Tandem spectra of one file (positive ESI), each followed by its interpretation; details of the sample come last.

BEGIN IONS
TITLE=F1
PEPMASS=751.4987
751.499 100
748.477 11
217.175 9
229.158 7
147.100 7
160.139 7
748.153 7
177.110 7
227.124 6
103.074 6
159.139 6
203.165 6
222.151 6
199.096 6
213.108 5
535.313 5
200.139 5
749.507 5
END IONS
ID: Tentative composition C37H76KO12+. This ion alone may not settle the call. It comes off at 586 s.

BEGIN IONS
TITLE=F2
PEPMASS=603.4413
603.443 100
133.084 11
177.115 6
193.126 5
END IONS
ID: Likely formula C31H64O9 ([M+Na]+, ion C31H64NaO9+). This scan alone may not settle the call. It comes off at 601 s.
Structure candidates for C31H64O9 [M+Na]+, most likely first: CCCCCCCCCCCCCCCOCCOCCOCCOCCOCCOCCOCCOCCO (20%); CCCCCCCCCCCCCOCCOCCOCCOCCOCCOCCOCCOCCOCC (12%); CCCCCCCCCCCCOCC(C)OCC(C)OCC(C)OCCOCCOCCOCCOCCO (3%); none of these (65%)

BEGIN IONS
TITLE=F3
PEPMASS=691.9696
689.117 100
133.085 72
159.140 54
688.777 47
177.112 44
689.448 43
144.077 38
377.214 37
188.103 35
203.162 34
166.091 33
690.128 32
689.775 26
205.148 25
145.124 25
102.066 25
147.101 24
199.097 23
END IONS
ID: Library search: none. Formula: undetermined. By mass alone: 159.140 C9H19O2+. It comes off at 595 s.

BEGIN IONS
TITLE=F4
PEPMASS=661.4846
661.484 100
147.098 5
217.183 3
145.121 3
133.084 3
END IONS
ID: The ion is C34H70NaO10+. This ion alone may not settle the call. It comes off at 630 s.

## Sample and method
Source given for the study: Homo sapiens
MS platform: maXis
Material: child mattress dust
Health: no asthma
Title: Mattress Dust
